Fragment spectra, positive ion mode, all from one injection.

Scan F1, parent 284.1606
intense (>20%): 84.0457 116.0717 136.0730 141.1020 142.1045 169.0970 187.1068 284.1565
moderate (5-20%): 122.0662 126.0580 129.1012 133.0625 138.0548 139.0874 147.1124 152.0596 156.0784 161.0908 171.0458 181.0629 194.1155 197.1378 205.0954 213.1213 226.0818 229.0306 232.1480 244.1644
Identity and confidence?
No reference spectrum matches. Formula candidates: C13H22N3O4+ 0.27. Small ions: 161.0908 C6H13N2O3+, 116.0717 C5H10NO2+, 84.0457 C4H6NO+. tR 1.5 min.

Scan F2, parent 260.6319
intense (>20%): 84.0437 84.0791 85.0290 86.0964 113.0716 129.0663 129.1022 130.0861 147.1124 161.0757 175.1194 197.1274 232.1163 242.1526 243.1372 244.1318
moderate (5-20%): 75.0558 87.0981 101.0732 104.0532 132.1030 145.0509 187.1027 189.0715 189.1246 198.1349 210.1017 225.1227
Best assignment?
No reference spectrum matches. No formula scored well. tR 1.5 min.

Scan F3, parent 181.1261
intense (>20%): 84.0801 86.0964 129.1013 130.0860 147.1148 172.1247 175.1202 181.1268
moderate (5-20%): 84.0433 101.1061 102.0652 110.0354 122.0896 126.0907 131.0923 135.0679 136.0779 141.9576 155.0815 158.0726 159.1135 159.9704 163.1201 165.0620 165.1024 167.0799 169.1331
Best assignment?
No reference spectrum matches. No formula scored well. tR 1.5 min.

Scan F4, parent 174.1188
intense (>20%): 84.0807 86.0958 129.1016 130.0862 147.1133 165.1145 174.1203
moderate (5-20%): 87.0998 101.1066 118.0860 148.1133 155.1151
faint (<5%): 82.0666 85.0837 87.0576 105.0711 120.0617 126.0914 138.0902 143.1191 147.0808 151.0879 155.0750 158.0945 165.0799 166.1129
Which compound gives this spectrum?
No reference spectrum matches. No formula scored well. Small ions: 101.1066 C5H13N2+. tR 1.5 min.

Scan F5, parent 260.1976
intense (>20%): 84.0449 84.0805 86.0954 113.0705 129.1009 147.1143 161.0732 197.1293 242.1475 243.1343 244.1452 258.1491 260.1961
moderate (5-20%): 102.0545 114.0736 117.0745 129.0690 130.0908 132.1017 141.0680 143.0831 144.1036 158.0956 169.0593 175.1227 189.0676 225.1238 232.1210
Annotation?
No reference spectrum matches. No formula scored well. Small ions: 144.1036 C7H14NO2+, 102.0545 C4H8NO2+, 86.0954 C5H12N+, 84.0805 C5H10N+, 84.0449 C4H6NO+. tR 1.5 min.

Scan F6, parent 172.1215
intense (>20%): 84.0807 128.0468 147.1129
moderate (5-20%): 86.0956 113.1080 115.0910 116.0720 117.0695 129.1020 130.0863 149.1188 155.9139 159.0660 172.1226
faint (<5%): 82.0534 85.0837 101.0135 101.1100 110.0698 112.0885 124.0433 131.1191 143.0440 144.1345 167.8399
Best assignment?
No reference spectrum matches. No formula scored well. Small ions: 116.0720 C5H10NO2+, 113.1080 C6H13N2+. tR 1.6 min.

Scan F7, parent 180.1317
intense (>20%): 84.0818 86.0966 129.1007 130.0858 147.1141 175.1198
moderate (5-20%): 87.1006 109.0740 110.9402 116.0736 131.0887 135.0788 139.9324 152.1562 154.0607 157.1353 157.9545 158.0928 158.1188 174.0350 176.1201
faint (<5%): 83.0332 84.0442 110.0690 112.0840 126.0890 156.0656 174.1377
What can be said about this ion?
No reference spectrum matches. No formula scored well. tR 1.7 min.

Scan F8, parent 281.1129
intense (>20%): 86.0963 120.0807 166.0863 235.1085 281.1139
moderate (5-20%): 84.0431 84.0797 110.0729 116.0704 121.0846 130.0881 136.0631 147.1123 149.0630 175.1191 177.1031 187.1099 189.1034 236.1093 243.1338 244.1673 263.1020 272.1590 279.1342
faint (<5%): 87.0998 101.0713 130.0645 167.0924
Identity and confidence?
Tentatively Asp-Phe, NC(CC(=O)O)C(=O)NC(Cc1ccccc1)C(=O)O or a related isomer (C13H16N2O5, [M+H]+). Confidence 0.54. tR 1.9 min.
Structure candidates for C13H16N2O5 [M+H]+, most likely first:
  H-phe-asp-oh, NC(Cc1ccccc1)C(=O)NC(CC(=O)O)C(=O)O, p=7%
  beta-aspartyl-phenylalanine, NC(CC(=O)NC(Cc1ccccc1)C(=O)O)C(=O)O, p=6%
  Asp-Phe, NC(CC(=O)O)C(=O)NC(Cc1ccccc1)C(=O)O, p=5%
  something else, p=82%
Peaks:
  281.1139: C13H17N2O5+ (precursor)
  263.1020: C13H15N2O4+ loss of H2O
  235.1085: C12H15N2O3+ loss of CH2O2
  189.1034: C11H13N2O+ loss of C2H4O4
  177.1031: C10H13N2O+
  166.0863: C9H12NO2+
  130.0881: C6H12NO2+
  130.0645: C9H8N+
  120.0807: C8H10N+
  116.0704: C5H10NO2+
  101.0713: C4H9N2O+
  86.0963: C5H12N+
  84.0797: C5H10N+
  84.0431: C4H6NO+

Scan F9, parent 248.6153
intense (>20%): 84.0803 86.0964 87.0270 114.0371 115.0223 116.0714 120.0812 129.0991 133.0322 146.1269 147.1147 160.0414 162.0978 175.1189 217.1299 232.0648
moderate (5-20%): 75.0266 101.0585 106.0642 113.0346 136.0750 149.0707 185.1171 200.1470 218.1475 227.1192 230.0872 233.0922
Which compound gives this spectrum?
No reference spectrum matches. No formula scored well. tR 1.9 min.

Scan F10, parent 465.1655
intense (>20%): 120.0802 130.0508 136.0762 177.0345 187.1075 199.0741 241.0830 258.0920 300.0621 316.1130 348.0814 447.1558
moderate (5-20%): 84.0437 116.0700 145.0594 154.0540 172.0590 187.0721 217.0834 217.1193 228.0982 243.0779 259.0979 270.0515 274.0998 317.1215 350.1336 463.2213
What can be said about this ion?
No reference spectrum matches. Formula candidates: C25H25N2O7+ 0.37. Losses from the precursor: H2O to 447.1558. Small ions: 145.0594 C5H9N2O3+, 116.0700 C5H10NO2+. tR 2.0 min.

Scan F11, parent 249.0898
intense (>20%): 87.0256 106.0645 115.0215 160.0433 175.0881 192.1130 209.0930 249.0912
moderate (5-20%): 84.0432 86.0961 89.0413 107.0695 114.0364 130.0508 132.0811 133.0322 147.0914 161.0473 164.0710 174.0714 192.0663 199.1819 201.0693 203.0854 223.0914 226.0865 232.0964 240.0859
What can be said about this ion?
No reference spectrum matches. No formula scored well. Losses from the precursor: C2H2O3 to 175.0881. Small ions: 86.0961 C5H12N+. tR 2.2 min.

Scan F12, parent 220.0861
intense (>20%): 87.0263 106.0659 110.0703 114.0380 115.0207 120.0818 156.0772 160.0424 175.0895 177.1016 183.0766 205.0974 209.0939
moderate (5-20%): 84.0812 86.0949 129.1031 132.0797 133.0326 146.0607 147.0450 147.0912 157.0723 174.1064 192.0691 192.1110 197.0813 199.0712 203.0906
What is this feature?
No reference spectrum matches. No formula scored well. Small ions: 84.0812 C5H10N+. tR 2.3 min.

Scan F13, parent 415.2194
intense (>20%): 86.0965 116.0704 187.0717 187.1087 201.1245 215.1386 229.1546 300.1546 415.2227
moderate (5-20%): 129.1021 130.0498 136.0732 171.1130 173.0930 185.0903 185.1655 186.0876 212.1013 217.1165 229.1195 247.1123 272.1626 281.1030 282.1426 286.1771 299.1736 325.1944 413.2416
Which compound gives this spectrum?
C18H31N4O7+; most likely C18H30N4O7 as [M+H]+. No structure assigned. This scan alone may not settle the call. Confidence 0.82. tR 2.3 min.
Peaks:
  415.2227: C18H31N4O7+ (precursor)
  300.1546: C13H22N3O5+
  299.1736: C13H23N4O4+
  286.1771: C13H24N3O4+
  281.1030: C14H17O6+
  229.1546: C11H21N2O3+
  229.1195: C10H17N2O4+
  217.1165: C9H17N2O4+
  215.1386: C10H19N2O3+
  201.1245: C9H17N2O3+
  187.1087: C8H15N2O3+
  187.0717: C7H11N2O4+
  186.0876: C7H12N3O3+
  185.1655: C10H21N2O+
  173.0930: C7H13N2O3+
  171.1130: C8H15N2O2+
  130.0498: C5H8NO3+
  129.1021: C6H13N2O+
  116.0704: C5H10NO2+
  86.0965: C5H12N+

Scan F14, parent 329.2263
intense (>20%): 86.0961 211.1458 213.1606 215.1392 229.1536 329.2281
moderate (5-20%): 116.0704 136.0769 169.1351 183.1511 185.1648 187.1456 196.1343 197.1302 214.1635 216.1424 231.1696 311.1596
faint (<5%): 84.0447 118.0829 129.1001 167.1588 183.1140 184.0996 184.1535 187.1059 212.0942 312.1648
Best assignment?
Best ion formula, uncertain: C16H30N3O4+. The selected precursor is its M+1 isotope peak. Confidence 0.68. tR 2.4 min.

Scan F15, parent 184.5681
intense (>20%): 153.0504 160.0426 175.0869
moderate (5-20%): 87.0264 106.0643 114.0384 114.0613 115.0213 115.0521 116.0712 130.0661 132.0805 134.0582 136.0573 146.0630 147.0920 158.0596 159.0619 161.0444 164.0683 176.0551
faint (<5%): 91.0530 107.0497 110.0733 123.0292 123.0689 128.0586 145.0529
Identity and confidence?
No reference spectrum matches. No formula scored well. tR 2.5 min.

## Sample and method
Species: Mus musculus
Acquired on: maXis
Study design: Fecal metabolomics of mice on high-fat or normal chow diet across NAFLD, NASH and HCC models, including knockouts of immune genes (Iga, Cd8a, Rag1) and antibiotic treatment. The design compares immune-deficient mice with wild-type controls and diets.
Run details: extract: ethanol-water (9:1); treatment: high-fat diet; antibiotics: ampicillin, vancomycin, neomycin, metronidazole; time: 11 months; material: feces; strain: C57Bl/6; method: reverse phase C18, ESI positive, maXis Impact HD; health: NASH, obesity, HCC, ABX
Data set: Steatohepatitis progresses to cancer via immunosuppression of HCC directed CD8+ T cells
